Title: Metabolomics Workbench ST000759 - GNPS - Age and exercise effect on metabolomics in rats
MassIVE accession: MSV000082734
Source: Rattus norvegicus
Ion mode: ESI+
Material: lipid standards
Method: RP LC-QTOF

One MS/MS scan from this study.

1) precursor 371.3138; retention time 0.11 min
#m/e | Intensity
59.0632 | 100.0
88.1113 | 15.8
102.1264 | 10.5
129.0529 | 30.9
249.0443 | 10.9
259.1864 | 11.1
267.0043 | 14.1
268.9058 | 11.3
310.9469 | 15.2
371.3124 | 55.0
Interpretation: Best ion formula, uncertain: C22H43O4+. The call may need more than this one scan.
